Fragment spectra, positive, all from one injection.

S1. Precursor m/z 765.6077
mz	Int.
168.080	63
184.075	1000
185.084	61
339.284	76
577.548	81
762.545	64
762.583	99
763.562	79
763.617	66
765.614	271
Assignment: A weak lead: PC 33:0, C41H82NO8P, [M+NH4]+. (p = 0.65). Eluted at 611 s.

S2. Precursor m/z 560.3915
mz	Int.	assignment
190.121	130	C10H17NNaO+
216.102	66	C13H14NO2+
218.119	67	C13H16NO2+
236.131	305
336.143	70	C15H23NNaO6+
389.250	68
448.267	182	C23H39NNaO6+
500.369	195	C29H51NNaO4+ loss of C2H4O2
558.380	140
560.391	1000	C31H55NNaO6+ precursor
Assignment: Likely formula C31H55NO6 ([M+Na]+, ion C31H55NNaO6+). (p = 0.74). Eluted at 624 s.

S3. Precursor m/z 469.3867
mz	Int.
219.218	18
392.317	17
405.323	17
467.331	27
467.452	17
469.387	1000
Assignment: Best ion formula, uncertain: C26H54NaO5+. This ion alone may not settle the call. Eluted at 646 s.

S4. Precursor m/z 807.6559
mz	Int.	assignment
45.046	42
168.078	155	C5H15NO3P+
184.073	1000	C5H15NO4P+
185.077	74
413.268	61
484.840	44
805.514	55
805.669	90
807.661	250	C44H92N2O8P+ precursor
Assignment: Likely formula C44H88NO8P ([M+NH4]+, ion C44H92N2O8P+). (p = 0.78). Eluted at 634 s.

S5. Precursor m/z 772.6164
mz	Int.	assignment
95.091	81
125.002	118
168.077	104	C5H15NO3P+
184.074	1000	C5H15NO4P+
185.078	97
333.172	90
590.572	83	C42H72N+
591.569	123
770.599	114
772.622	308	C44H87NO7P+ precursor
Assignment: Likely the lipid PC O-36:2 (C44H86NO7P, [M+H]+). (p = 0.74). Eluted at 610 s.

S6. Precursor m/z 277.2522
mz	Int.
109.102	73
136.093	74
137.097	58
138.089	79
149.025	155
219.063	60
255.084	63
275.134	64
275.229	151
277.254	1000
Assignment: Best ion formula, uncertain: C19H33O+. A better scan would help confirm this. Eluted at 654 s.

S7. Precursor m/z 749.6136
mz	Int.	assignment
144.091	83
168.079	438	C5H15NO3P+
181.052	94
184.075	1000
392.297	94	C27H38NO+
477.321	89
747.458	84
747.513	105
747.597	156
749.619	281	C41H86N2O7P+ precursor
Assignment: A weak lead: PC O-33:1, C41H82NO7P, [M+NH4]+. (p = 0.65). Eluted at 619 s.

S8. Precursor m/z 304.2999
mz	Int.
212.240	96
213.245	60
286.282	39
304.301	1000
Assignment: Composition C21H38N+; not identified further. A better scan would help confirm this. Eluted at 682 s.

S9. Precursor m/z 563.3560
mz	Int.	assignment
151.077	152
161.058	95	C8H10NaO2+
179.070	353	C10H11O3+
197.081	432	C10H13O4+
198.085	72
391.209	83	C20H32NaO6+
451.230	123	C22H36NaO8+
560.391	193
561.397	183
563.354	1000	C30H52NaO8+ precursor
Assignment: Best ion formula, uncertain: C30H52NaO8+. (p = 0.63). Eluted at 614 s.

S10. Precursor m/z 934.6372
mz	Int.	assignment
219.172	427
415.178	1000	C23H27O7+
416.180	374
471.239	902	C27H35O7+
472.242	282
527.301	800	C31H43O7+
528.307	332
563.230	259
749.424	296	C44H61O10+
934.642	979	C56H88NO10+ precursor
Assignment: Tentatively CC(C)(C)c1cc(CCC(=O)OCC(CO)(COC(=O)CCc2cc(C(C)(C)C)c(O)c(C(C)(C)C)c2)COC(=O)CCc2cc(C(C)(C)C)c(O)c(C(C)(C)C)c2)cc(C(C)(C)C)c1O or a related isomer (C56H84O10, [M+NH4]+). This ion alone may not settle the call. (p = 0.51). Eluted at 647 s.

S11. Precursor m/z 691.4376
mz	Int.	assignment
205.087	228	C12H13O3+
223.098	69	C12H15O4+
251.092	487	C13H15O5+
252.095	93
269.103	102	C13H17O6+
519.292	126	C27H44NaO8+
631.419	135	C35H60NaO8+ loss of C2H4O2
688.479	203
689.483	77
691.440	1000	C37H64NaO10+ precursor
Assignment: Best ion formula, uncertain: C37H64NaO10+. (p = 0.59). Eluted at 649 s.

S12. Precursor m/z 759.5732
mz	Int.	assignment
184.074	83
391.283	1000
392.286	243
647.449	42	C36H64NaO8+
759.572	150	C44H80NaO8+ precursor
Assignment: Best ion formula, uncertain: C44H80NaO8+. (p = 0.78). Eluted at 631 s.

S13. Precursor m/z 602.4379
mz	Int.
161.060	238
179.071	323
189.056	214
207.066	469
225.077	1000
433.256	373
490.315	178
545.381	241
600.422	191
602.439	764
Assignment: Formula candidates: C36H60NO6+ (score 0.15, explains 82%). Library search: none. Eluted at 658 s.

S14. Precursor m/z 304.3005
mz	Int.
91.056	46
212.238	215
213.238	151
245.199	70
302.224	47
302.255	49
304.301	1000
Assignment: Composition C21H38N+; not identified further. A better scan would help confirm this. Eluted at 652 s.

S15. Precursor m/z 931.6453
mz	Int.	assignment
171.063	48	C6H12NaO4+
365.193	51
474.353	53
477.321	1000
478.320	306
479.330	102
560.401	48
659.445	49
819.472	82
928.712	51
Assignment: Best ion formula, uncertain: C52H92NaO12+. (p = 0.66). Eluted at 622 s.

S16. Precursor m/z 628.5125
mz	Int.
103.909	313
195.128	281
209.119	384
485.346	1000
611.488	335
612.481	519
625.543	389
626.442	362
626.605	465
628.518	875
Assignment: Precursor loses NH3 to 611.488. No confident formula. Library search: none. Eluted at 653 s.

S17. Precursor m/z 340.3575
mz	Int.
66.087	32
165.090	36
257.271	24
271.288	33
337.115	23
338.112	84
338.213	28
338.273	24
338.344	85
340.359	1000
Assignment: Best ion formula, uncertain: C22H46NO+. Eluted at 682 s.

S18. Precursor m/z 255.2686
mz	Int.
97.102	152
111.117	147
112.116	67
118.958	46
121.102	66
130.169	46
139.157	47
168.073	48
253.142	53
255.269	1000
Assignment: Best ion formula, uncertain: C17H35O+. A better scan would help confirm this. Eluted at 622 s.

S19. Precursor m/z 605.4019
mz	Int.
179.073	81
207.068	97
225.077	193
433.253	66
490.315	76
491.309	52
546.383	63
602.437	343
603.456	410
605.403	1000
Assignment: Best ion formula, uncertain: C33H58NaO8+. A better scan would help confirm this. Eluted at 662 s.

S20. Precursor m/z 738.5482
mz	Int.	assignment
181.051	125	C9H9O4+
184.073	1000	C5H15NO4P+
253.069	233
271.083	144
359.259	207	C23H35O3+
383.208	104
495.332	98
559.492	104
735.605	95
738.551	127	C42H77NO7P+ precursor
Assignment: A weak lead: PC O-34:5, C42H76NO7P, [M+H]+. A better scan would help confirm this. (p = 0.67). Eluted at 611 s.

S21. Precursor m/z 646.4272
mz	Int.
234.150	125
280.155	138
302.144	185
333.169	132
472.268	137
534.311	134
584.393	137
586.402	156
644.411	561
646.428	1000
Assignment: Best ion formula, uncertain: C35H61NNaO8+. A better scan would help confirm this. Eluted at 614 s.

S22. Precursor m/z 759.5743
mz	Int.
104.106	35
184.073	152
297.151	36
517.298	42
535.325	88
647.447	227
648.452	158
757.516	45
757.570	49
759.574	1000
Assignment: Small ions: 104.106 C5H14NO+. Often a marker: 104.106 (choline); isomers are possible. No confident formula. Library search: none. Eluted at 670 s.

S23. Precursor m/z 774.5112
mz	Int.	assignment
184.074	742	C5H15NO4P+
277.114	172
334.168	203	C18H24NO5+
591.571	153
602.367	157
714.492	151
715.497	135
772.498	193
772.613	165
774.510	1000	C44H73NO8P+ precursor
Assignment: Best ion formula, uncertain: C44H73NO8P+. A better scan would help confirm this. (p = 0.73). Eluted at 650 s.

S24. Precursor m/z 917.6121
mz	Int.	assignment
415.175	1000	C23H27O7+
416.180	247
471.238	871	C27H35O7+
472.244	318
527.300	688	C31H43O7+
528.303	233
693.362	445	C40H53O10+
749.428	863	C44H61O10+
750.430	427
805.489	234	C48H69O10+
Assignment: Tentatively CC(C)(C)c1cc(CCC(=O)OCC(CO)(COC(=O)CCc2cc(C(C)(C)C)c(O)c(C(C)(C)C)c2)COC(=O)CCc2cc(C(C)(C)C)c(O)c(C(C)(C)C)c2)cc(C(C)(C)C)c1O (C56H84O10, [M+H]+). (p = 0.66). Eluted at 648 s.
Ranked candidates for C56H84O10 [M+H]+: 66% CC(C)(C)c1cc(CCC(=O)OCC(CO)(COC(=O)CCc2cc(C(C)(C)C)c(O)c(C(C)(C)C)c2)COC(=O)CCc2cc(C(C)(C)C)c(O)c(C(C)(C)C)c2)cc(C(C)(C)C)c1O; 34% other

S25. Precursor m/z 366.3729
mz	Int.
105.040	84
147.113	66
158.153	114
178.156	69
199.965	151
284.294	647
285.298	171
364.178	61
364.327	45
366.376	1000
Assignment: Composition C24H48NO+; not identified further. A better scan would help confirm this. Eluted at 662 s.

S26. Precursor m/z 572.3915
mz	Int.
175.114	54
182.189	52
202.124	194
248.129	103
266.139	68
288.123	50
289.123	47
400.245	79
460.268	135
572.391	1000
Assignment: Formula candidates: C27H59NO9P+ (score 0.10, explains 76%). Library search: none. Eluted at 629 s.

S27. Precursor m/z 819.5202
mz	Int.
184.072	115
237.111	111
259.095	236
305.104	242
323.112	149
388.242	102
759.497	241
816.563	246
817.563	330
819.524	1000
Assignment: Precursor loses C2H4O2 to 759.497. No confident formula. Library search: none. Eluted at 679 s.

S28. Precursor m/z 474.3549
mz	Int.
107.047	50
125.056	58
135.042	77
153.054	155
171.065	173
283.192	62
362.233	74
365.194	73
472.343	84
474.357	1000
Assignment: Best ion formula, uncertain: C29H48NO4+. A better scan would help confirm this. Eluted at 623 s.

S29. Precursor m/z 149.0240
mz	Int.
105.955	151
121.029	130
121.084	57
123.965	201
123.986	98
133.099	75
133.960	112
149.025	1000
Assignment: Likely inorganic or metal-containing ion. (p = 0.80). Eluted at 627 s.

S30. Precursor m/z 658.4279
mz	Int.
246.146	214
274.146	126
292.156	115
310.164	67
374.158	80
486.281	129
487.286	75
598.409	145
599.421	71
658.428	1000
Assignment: Precursor loses C2H4O2 to 598.409. No confident formula. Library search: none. Eluted at 627 s.

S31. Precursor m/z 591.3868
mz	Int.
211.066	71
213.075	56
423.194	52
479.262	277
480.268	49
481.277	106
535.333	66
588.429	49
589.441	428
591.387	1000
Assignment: Best ion formula, uncertain: C32H56NaO8+. A better scan would help confirm this. Eluted at 644 s.

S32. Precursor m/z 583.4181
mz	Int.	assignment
161.060	474	C10H9O2+
179.071	245	C10H11O3+
189.056	204	C11H9O3+
207.065	392	C11H11O4+
225.077	1000	C11H13O5+
264.122	277
281.136	399
299.150	391	C15H23O6+
338.192	265
411.274	240	C23H39O6+
Assignment: Best ion formula, uncertain: C33H59O8+. This ion alone may not settle the call. (p = 0.53). Eluted at 657 s.

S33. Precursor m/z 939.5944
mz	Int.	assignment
219.174	12	C15H23O+
301.172	11
415.175	32
471.237	17
472.243	18
527.297	17
528.301	12
661.411	17
935.637	23
939.597	1000	C56H84NaO10+ precursor
Assignment: Likely formula C56H84O10 ([M+Na]+, ion C56H84NaO10+). (p = 0.81). Eluted at 648 s.
Ranked candidates for C56H84O10 [M+Na]+: 43% CC(C)(C)c1cc(CCC(=O)OCC(CO)(COC(=O)CCc2cc(C(C)(C)C)c(O)c(C(C)(C)C)c2)COC(=O)CCc2cc(C(C)(C)C)c(O)c(C(C)(C)C)c2)cc(C(C)(C)C)c1O; 8% COCC(COC(=O)CCc1cc(C(C)C)c(O)c(C(C)(C)C)c1)(COC(=O)CCc1cc(C(C)(C)C)c(O)c(C(C)(C)C)c1)COC(=O)CCc1cc(C(C)(C)C)c(O)c(C(C)(C)C)c1; 49% other

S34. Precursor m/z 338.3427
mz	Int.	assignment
97.102	59	C7H13+
107.086	61	C8H11+
109.102	111	C8H13+
135.118	91	C10H15+
170.154	71	C10H20NO+
257.318	55
303.306	119	C22H39+ loss of H2O + NH3
304.311	61
321.314	245	C22H41O+ loss of NH3
338.343	1000	C22H44NO+ precursor
Assignment: Likely the lipid FA 22:1 amide (C22H43NO, [M+H]+). (p = 0.90). Eluted at 645 s.

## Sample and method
Sample origin: Tunicata
Mass spectrometer: Bruker Maxis qTOF
Preparation in this study: Tunicate extracts analysed on a Bruker Maxis qTOF mass spectrometer.
Method: Bruker Maxis qTOF
Material: tunicate extract
Setting: South Africa marine collection
Title: South African Tunicate Collection
Keywords: Tunicates
